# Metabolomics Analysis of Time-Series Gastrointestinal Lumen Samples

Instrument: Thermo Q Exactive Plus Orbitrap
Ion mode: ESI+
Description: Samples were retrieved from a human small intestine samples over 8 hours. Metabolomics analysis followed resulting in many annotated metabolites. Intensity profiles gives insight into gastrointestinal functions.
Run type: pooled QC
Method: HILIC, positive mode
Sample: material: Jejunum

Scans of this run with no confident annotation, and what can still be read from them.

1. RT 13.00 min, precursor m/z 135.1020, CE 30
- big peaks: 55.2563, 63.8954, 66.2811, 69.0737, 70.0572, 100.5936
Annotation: Tentative composition C6H15O3+. Some main peaks are unassigned, so the spectrum may be mixed.

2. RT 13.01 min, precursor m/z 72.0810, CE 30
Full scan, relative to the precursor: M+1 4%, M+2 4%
- big peaks: 72.0810 [C4H10N+ precursor]
- small peaks: 55.0547 [C4H7+ (NH3 lost)], 57.0577
Annotation: The ion is C4H10N+. Confidence 1.00.

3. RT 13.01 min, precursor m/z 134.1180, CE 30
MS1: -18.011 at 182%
- big peaks: 72.0810 [C4H10N+ (C2H6O2 lost)]
- small peaks: 62.7773, 69.4178, 82.0473, 84.4974, 91.1003, 92.3432
Annotation: C6H16NO2+; most likely C6H15NO2 as [M+H]+. No structure assigned. Confidence 0.89.
Candidates for C6H15NO2 [M+H]+, with the chance of each: 2-(2-(Dimethylamino)ethoxy)ethanol, CN(C)CCOCCO (0.17); something else (0.83)

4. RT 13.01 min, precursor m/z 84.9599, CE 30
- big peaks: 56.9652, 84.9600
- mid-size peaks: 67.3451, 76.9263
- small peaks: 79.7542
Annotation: Reads as inorganic or metal-containing ion. A better scan would help confirm this. Confidence 0.78.

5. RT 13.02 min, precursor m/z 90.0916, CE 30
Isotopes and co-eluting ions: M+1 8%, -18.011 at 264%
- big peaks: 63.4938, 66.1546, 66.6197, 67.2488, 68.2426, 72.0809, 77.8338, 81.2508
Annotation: The ion is C4H12NO+. A better scan would help confirm this. Some main peaks are unassigned, so the spectrum may be mixed.

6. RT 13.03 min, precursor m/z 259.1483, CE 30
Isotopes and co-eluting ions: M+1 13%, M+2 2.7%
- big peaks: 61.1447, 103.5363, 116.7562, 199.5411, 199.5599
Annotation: Reads as inorganic or metal-containing ion. A better scan would help confirm this. Confidence 0.78.

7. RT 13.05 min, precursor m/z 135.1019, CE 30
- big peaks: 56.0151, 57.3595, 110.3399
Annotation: The ion is C6H15O3+. A better scan would help confirm this. Some main peaks are unassigned, so the spectrum may be mixed.

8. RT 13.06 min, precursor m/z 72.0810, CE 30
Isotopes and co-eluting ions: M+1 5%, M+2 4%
- big peaks: 72.0810 [C4H10N+ precursor]
- small peaks: 55.0547 [C4H7+ (NH3 lost)], 57.0577
Annotation: The ion is C4H10N+. Confidence 1.00.

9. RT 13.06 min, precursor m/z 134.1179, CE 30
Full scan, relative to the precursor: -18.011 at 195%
- big peaks: 72.0811 [C4H10N+ (C2H6O2 lost)]
- small peaks: 90.0031, 92.9003, 102.0864
Annotation: C6H16NO2+; most likely C6H15NO2 as [M+H]+. No structure assigned. Confidence 0.89.

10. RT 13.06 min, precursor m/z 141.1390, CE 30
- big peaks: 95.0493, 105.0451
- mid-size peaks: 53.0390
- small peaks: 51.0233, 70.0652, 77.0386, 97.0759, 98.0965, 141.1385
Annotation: C8H17N2+; most likely C8H16N2 as [M+H]+. No structure assigned. Some main peaks are unassigned, so the spectrum may be mixed. The spectrum may be mixed.

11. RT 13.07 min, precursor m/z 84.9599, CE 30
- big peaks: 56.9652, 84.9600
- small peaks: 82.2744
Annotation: Reads as inorganic or metal-containing ion. A better scan would help confirm this. Confidence 0.78.

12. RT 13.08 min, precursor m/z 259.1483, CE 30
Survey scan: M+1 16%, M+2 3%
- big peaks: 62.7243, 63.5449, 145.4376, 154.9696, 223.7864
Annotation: Reads as inorganic or metal-containing ion. A better scan would help confirm this. Confidence 0.78.

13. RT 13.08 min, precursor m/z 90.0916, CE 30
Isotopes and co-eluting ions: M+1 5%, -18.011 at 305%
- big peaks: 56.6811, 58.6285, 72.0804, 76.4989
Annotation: The ion is C4H12NO+. A better scan would help confirm this. Some main peaks are unassigned, so the spectrum may be mixed.

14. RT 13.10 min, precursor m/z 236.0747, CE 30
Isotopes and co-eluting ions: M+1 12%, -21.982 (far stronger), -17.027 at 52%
- big peaks: 141.0007 [C6H5O2S+ (C6H9N lost)], 219.0485 [C12H11O2S+ (NH3 lost)]
- small peaks: 108.3301, 148.7191, 150.5864, 236.0716
Annotation: Best structure, with high confidence: Diphenylsulfone, O=S(=O)(c1ccccc1)c1ccccc1 (C12H10O2S, [M+NH4]+). Class: Benzene and substituted derivatives. Confidence 0.95.
Candidates for C12H10O2S [M+NH4]+, with the chance of each: Diphenylsulfone, O=S(=O)(c1ccccc1)c1ccccc1 (0.95); something else (0.05)

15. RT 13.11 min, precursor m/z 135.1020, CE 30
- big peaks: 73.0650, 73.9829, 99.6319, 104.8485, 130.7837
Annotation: C6H15O3+; most likely C6H14O3 as [M+H]+. No structure assigned. Some main peaks are unassigned, so the spectrum may be mixed.

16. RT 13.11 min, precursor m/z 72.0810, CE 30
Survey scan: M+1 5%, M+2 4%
- big peaks: 72.0810 [C4H10N+ precursor]
- small peaks: 55.0546 [C4H7+ (NH3 lost)], 57.0577
Annotation: The ion is C4H10N+. Confidence 1.00.

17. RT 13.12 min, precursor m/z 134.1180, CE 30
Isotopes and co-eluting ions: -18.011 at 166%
- big peaks: 72.0810 [C4H10N+ (C2H6O2 lost)]
- small peaks: 65.6491, 109.7993, 122.7214, 125.0027, 131.3823
Annotation: C6H16NO2+; most likely C6H15NO2 as [M+H]+. No structure assigned. Confidence 0.89.

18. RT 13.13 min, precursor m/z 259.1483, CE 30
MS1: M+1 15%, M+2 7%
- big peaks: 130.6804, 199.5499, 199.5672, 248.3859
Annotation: Reads as inorganic or metal-containing ion. A better scan would help confirm this. Confidence 0.78.

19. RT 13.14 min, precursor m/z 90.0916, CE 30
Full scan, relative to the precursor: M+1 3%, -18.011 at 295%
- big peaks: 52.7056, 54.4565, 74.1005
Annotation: Tentative composition C4H12NO+. A better scan would help confirm this. Some main peaks are unassigned, so the spectrum may be mixed.
